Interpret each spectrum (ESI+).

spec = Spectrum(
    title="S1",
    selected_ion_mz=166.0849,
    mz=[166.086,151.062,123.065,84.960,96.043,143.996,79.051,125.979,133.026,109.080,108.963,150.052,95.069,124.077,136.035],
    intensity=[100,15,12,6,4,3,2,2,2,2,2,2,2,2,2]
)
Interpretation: Ion C9H12NO2+, likely [M+H]+ of C9H11NO2; structure open. Confidence 0.90. Retention time: 3.9 min.
Structure candidates for C9H11NO2 [M+H]+, most likely first: 0.28 4-(Dimethylamino)benzoic acid, CN(C)c1ccc(C(=O)O)cc1 | 0.05 1-(5-methoxy-6-methyl-3-pyridinyl)ethanone, COc1cc(C(C)=O)cnc1C | 0.67 something else
Peak formulas, by exact mass: 166.086 = C9H12NO2+ (precursor) | 150.052 = C8H8NO2+ (loss of CH4) | 96.043 = C5H6NO+ (loss of C4H6O)

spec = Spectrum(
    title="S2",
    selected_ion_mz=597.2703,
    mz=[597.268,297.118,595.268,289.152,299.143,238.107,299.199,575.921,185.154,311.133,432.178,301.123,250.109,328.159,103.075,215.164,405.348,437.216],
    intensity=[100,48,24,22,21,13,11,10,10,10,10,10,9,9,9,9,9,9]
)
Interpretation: No formula scored well. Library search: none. Retention time: 5.4 min.

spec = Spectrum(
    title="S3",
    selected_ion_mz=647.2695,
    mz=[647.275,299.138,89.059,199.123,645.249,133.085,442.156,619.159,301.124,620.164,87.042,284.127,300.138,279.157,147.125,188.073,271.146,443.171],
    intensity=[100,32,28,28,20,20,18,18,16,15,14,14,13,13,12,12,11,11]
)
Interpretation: Low-mass fragments fit 89.059 C4H9O2+, 87.042 C4H7O2+. Commonly read as 89.059 (polyethylene glycol unit), though other structures fit. No formula scored well. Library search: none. Retention time: 5.0 min.

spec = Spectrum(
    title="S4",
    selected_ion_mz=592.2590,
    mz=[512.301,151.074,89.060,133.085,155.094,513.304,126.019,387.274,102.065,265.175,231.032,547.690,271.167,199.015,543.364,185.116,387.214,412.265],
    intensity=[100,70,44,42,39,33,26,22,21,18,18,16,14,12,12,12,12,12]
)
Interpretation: Mass differences fit SO3 to 512.301. Low-mass fragments fit 89.060 C4H9O2+. Commonly read as 89.060 (polyethylene glycol unit), though other structures fit. No formula scored well. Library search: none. Retention time: 4.4 min.

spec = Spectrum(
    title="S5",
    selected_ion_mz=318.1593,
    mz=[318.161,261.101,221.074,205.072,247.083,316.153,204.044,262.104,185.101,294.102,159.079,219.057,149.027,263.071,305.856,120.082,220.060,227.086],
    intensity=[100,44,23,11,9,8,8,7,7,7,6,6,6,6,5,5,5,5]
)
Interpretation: Best ion formula, uncertain: C17H21FN3O2+. Confidence 0.58. Retention time: 2.8 min.
Structure candidates for C17H20FN3O2 [M+H]+, most likely first: 0.35 CC1COc2c(N3CCN(C)CC3)c(F)cc3c(=O)ccn1c23 | 0.03 CC1CN(c2c(F)cc3c(=O)ccn(C4CC4)c3c2O)CCN1 (in silico) | 0.62 something else
Peak formulas, by exact mass: 318.161 = C17H21FN3O2+ (precursor) | 261.101 = C14H14FN2O2+ (loss of C3H7N) | 247.083 = C13H12FN2O2+ (loss of C4H9N) | 227.086 = C15H12FO+ (loss of C2H9N3O) | 221.074 = C16H10F+ (loss of CH11N3O2) | 219.057 = C11H8FN2O2+ (loss of C6H13N) | 205.072 = C14H9N2+ | 204.044 = C11H7FNO2+

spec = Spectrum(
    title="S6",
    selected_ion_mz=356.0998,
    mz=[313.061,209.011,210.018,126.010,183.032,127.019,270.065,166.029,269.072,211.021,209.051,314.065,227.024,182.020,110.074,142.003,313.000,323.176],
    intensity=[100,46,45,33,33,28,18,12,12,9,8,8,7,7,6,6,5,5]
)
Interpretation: [M+H]+ of C13H17N5O5S; best candidate, uncertain: CC1NC(=O)C1NC(=O)C(=NOC(C)(C)C(=O)O)c1csc(N)n1. Class: Lactams. Confidence 0.65. Retention time: 2.5 min.
Structure candidates for C13H17N5O5S [M+H]+, most likely first: 0.65 CC1NC(=O)C1NC(=O)C(=NOC(C)(C)C(=O)O)c1csc(N)n1 | 0.35 something else
Peak formulas, by exact mass: 313.061 = C11H13N4O5S+ (loss of C2H5N) | 270.065 = C9H12N5O3S+ (loss of C4H6O2) | 209.011 = C7H5N4O2S+ | 127.019 = C6H7OS+ | 126.010 = C4H4N3S+

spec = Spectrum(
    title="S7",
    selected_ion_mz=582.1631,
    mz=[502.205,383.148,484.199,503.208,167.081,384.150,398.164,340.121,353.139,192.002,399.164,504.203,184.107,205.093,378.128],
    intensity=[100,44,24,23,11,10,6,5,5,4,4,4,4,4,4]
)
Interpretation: Mass differences fit SO3 to 502.205. No formula scored well. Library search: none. Retention time: 2.0 min.

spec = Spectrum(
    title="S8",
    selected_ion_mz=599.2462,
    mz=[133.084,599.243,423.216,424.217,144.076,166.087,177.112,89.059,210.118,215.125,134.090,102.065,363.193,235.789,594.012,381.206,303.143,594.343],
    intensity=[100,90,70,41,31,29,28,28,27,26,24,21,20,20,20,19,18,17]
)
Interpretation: Ion C30H40NaO11+, likely [M+Na]+ of C30H40O11; structure open. Another ion of the same compound would help confirm this. Confidence 0.78. Retention time: 4.0 min.
Peak formulas, by exact mass: 599.243 = C30H40NaO11+ (precursor) | 303.143 = C14H23O7+ | 133.084 = C6H13O3+ | 89.059 = C4H9O2+

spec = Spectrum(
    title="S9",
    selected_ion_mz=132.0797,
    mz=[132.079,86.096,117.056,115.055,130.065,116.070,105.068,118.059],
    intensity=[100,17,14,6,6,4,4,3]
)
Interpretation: Best ion formula, uncertain: C9H10N+. Possibly formed in the source. Retention time: 2.0 min.

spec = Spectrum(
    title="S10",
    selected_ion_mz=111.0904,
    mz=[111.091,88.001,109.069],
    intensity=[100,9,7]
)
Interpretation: Best ion formula, uncertain: C6H11N2+. This scan alone may not settle the call. Retention time: 9.6 min.

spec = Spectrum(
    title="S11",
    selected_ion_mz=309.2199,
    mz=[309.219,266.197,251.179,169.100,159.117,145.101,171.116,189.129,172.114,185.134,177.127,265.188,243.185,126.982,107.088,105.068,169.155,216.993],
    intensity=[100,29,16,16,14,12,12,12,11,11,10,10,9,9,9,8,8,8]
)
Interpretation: Best ion formula, uncertain: C20H30NaO+. Another ion of the same compound would help confirm this. Retention time: 4.7 min.

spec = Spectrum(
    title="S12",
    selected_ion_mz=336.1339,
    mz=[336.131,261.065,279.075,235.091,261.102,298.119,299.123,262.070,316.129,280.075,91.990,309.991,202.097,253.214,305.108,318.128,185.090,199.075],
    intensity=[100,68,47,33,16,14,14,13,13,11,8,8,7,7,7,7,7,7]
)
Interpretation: [M+H]+ of C16H18FN3O4; best candidate, uncertain: CNCCNc1c(F)cc2c(=O)c(C(=O)O)cn3c2c1OCC3C. This scan alone may not settle the call. Confidence 0.66. Retention time: 2.7 min.
Structure candidates for C16H18FN3O4 [M+H]+, most likely first: 0.66 CNCCNc1c(F)cc2c(=O)c(C(=O)O)cn3c2c1OCC3C | 0.34 something else
Peak formulas, by exact mass: 336.131 = C16H19FN3O4+ (precursor) | 316.129 = C16H18N3O4+ (loss of HF) | 279.075 = C13H12FN2O4+ (loss of C3H7N) | 261.102 = C14H14FN2O2+ (loss of C2H5NO2) | 261.065 = C13H10FN2O3+ (loss of C3H9NO)

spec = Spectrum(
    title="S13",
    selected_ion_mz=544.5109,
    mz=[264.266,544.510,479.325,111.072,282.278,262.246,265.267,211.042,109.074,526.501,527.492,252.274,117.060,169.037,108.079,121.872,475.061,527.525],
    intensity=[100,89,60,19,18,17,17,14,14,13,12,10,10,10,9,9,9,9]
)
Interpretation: Best ion formula, uncertain: C36H66NO2+. This scan alone may not settle the call. Retention time: 9.5 min.

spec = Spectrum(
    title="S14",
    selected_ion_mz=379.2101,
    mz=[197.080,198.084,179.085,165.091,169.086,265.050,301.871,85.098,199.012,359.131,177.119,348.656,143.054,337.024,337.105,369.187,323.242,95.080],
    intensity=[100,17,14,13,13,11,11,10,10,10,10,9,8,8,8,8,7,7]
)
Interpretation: [M+H]+ of C21H30O6; best candidate, uncertain: CCCCCCCCCC(=CC1=C(C)C(=O)C(OC)=C(OC)C1=O)C(=O)O. Confidence 0.58. Retention time: 4.3 min.
Structure candidates for C21H30O6 [M+H]+, most likely first: 0.58 CCCCCCCCCC(=CC1=C(C)C(=O)C(OC)=C(OC)C1=O)C(=O)O | 0.42 something else
Peak formulas, by exact mass: 197.080 = C10H13O4+ | 179.085 = C14H11+ | 169.086 = C9H13O3+ | 165.091 = C10H13O2+

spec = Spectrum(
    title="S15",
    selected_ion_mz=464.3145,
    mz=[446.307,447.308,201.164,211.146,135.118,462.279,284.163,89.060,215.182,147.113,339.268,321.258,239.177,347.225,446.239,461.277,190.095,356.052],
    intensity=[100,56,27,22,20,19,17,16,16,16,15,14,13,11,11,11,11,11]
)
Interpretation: Ranked ion formulas (unconfirmed): C30H42NO3+ (score 0.88, explains 65%). If C30H42NO3+: peaks explained: 446.307 C30H40NO2+, 339.268 C24H35O+, 321.258 C24H33+, 284.163 C18H22NO2+, 239.177 C18H23+, 211.146 C16H19+, 201.164 C15H21+. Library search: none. Retention time: 4.2 min.

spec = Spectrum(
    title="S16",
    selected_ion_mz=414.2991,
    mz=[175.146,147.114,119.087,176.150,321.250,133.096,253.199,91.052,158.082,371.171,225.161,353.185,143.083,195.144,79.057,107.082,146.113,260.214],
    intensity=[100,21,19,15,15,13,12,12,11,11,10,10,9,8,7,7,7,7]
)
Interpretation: Best ion formula, uncertain: C26H40NO3+. Confidence 0.61. Retention time: 5.5 min.
Peak formulas, by exact mass: 225.161 = C17H21+ | 175.146 = C13H19+ | 147.114 = C11H15+ | 143.083 = C11H11+

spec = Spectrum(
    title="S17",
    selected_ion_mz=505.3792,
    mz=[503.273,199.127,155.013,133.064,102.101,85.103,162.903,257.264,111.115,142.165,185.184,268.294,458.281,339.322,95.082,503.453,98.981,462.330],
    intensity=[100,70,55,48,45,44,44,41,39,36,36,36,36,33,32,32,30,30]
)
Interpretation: Low-mass fragments fit 111.115 C8H15+, 102.101 C4H12N3+. No formula scored well. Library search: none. Retention time: 8.5 min.

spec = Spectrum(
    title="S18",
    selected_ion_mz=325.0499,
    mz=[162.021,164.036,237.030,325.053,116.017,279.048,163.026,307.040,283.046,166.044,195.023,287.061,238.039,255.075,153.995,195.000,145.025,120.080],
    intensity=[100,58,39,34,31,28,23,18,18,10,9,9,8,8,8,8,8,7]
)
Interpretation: Likely N,N'-Diacetyl-L-cystine, CC(=O)NC(CSSCC(NC(C)=O)C(=O)O)C(=O)O (C10H16N2O6S2, [M+H]+). Confidence 0.83. Retention time: 1.8 min.
Structure candidates for C10H16N2O6S2 [M+H]+, most likely first: 0.83 N,N'-Diacetyl-L-cystine, CC(=O)NC(CSSCC(NC(C)=O)C(=O)O)C(=O)O | 0.17 something else
Peak formulas, by exact mass: 325.053 = C10H17N2O6S2+ (precursor) | 307.040 = C10H15N2O5S2+ (loss of H2O) | 237.030 = C10H9N2O3S+ (loss of H8O3S) | 164.036 = C5H10NO3S+ (*SCC(NC(C)=O)C(=O)O) | 162.021 = C5H8NO3S+ (*SCC(NC(C)=O)C(=O)O) | 153.995 = C6H4NO2S+ | 145.025 = C4H5N2O4+ | 120.080 = C8H10N+ | 116.017 = C4H6NOS+

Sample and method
Species: Homo sapiens
MS platform: maXis
Study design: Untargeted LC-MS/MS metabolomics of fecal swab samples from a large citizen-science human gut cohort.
Sample metadata: clinical group: unhealthy (not otherwise specified); material: feces; extract: 90% ethanol, resuspended in 50% methanol
Title: AmericanGut3K dataset
Accession: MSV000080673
